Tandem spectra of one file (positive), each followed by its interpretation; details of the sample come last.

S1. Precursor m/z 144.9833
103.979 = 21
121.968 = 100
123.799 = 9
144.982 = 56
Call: Ion formula C5H2N2NaS+; adduct and structure open. A better scan would help confirm this. Some main peaks are unassigned, so the spectrum may be mixed. Eluted at 547 s.

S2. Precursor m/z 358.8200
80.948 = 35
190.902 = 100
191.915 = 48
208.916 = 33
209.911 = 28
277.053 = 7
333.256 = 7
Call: Likely inorganic or metal-containing ion. Eluted at 553 s.

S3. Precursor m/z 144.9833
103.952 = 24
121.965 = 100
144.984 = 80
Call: Best ion formula, uncertain: C5H2N2NaS+. A better scan would help confirm this. Eluted at 523 s.

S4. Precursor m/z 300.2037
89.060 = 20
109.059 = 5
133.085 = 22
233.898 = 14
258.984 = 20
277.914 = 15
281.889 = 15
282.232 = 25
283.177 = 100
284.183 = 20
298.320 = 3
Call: [M+NH4]+ of C12H26O7; best candidate, uncertain: Hexaethylene glycol, OCCOCCOCCOCCOCCOCCO. A better scan would help confirm this. Eluted at 569 s.
Chance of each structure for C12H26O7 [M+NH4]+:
Hexaethylene glycol, OCCOCCOCCOCCOCCOCCO, p=0.64
something else, p=0.36
Peak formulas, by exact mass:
m/z 89.060 C4H9O2+
m/z 133.085 C6H13O3+
m/z 283.177 C12H27O7+ (NH3 lost)

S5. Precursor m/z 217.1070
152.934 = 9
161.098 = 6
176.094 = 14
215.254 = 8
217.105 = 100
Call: Likely inorganic or metal-containing ion. A better scan would help confirm this. Eluted at 523 s.

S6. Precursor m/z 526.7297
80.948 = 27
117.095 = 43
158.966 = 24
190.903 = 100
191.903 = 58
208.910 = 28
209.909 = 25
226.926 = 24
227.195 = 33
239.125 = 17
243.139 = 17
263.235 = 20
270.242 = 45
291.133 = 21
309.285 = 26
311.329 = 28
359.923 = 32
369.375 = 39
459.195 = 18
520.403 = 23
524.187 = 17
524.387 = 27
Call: Likely inorganic or metal-containing ion. A better scan would help confirm this. Eluted at 544 s.

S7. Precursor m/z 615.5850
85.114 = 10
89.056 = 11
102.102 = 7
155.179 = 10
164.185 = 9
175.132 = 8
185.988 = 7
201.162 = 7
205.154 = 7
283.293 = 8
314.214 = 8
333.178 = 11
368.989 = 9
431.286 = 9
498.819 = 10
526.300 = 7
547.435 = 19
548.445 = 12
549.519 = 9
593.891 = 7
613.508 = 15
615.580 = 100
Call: Best ion formula, uncertain: C38H76N2NaO2+. Another ion of the same compound would help confirm this. Eluted at 574 s.

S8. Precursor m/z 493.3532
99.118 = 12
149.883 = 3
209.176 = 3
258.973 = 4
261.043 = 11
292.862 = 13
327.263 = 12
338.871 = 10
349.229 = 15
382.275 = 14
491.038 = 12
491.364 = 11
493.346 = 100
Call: Best ion formula, uncertain: C27H50NaO6+. A better scan would help confirm this. Eluted at 526 s.

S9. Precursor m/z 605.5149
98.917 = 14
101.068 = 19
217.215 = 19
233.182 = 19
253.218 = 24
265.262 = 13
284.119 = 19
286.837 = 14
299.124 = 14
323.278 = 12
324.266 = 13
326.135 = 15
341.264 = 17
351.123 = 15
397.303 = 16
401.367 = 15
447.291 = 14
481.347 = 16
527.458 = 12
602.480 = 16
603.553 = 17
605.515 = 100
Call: Best ion formula, uncertain: C36H70NaO5+. Another ion of the same compound would help confirm this. Eluted at 565 s.

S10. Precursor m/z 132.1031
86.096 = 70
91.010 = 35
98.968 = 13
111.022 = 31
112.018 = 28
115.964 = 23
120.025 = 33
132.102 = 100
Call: Likely formula C6H13NO2 ([M+H]+, ion C6H14NO2+). Eluted at 523 s.

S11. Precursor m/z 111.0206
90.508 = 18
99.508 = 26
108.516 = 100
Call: Best ion formula, uncertain: C2H8O3P+. A better scan would help confirm this. Eluted at 506 s.

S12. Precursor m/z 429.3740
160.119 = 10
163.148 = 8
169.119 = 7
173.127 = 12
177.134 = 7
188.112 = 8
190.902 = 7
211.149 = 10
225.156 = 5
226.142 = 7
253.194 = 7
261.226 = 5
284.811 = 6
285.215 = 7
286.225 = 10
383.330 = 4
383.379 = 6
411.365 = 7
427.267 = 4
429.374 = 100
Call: Best ion formula, uncertain: C29H49O2+. A better scan would help confirm this. Eluted at 514 s.

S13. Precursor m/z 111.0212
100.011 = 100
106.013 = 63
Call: Best ion formula, uncertain: C2H8O3P+. A better scan would help confirm this. Eluted at 528 s.

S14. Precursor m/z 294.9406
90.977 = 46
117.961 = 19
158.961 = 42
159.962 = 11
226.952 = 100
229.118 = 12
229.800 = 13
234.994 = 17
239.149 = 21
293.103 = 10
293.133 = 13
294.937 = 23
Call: Likely inorganic or metal-containing ion. Eluted at 593 s.

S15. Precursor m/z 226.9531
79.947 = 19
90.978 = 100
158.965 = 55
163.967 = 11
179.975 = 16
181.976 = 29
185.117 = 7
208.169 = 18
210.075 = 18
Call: Probably not a sample metabolite as such: salt cluster ion, C3HO4F3Na3+. A better scan would help confirm this. Eluted at 592 s.

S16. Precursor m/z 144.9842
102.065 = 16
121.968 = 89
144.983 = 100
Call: Best ion formula, uncertain: C5H2N2NaS+. A better scan would help confirm this. Some main peaks are unassigned, so the spectrum may be mixed. Eluted at 551 s.

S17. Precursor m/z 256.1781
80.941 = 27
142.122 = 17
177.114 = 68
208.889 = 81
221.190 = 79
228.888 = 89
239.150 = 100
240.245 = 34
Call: Best ion formula, uncertain: C10H26NO6+. A better scan would help confirm this. Some main peaks are unassigned, so the spectrum may be mixed. Eluted at 568 s.

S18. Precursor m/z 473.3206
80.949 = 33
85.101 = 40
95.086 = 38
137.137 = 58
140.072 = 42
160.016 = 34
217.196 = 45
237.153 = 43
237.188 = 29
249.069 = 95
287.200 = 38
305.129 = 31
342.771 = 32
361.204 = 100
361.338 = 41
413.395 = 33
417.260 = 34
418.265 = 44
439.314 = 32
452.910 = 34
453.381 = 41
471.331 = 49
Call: Ion formula C29H46O3P+; adduct and structure open. A better scan would help confirm this. Some main peaks are unassigned, so the spectrum may be mixed. Eluted at 503 s.

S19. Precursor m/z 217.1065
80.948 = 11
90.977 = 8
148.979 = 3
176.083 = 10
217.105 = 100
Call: Likely inorganic or metal-containing ion. A better scan would help confirm this. Eluted at 593 s.

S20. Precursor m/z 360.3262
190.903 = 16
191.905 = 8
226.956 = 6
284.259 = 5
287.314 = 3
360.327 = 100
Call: Best ion formula, uncertain: C22H43NNaO+. Another ion of the same compound would help confirm this. Eluted at 504 s.

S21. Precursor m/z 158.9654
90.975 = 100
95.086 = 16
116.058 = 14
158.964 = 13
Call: Probably not a sample metabolite as such: salt cluster ion, C2H2O4Na3+. A better scan would help confirm this. Eluted at 589 s.

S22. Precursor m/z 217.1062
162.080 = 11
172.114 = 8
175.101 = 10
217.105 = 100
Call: Likely inorganic or metal-containing ion. A better scan would help confirm this. Eluted at 557 s.

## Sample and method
Organism or sample type: Homo sapiens
MS platform: maXis
Material: facial skin swab
Extract: ethanol-water 1:1
Method: C18 reverse phase, ESI positive, maXis
Clinical group: healthy
Data set: Shiseido skin samples
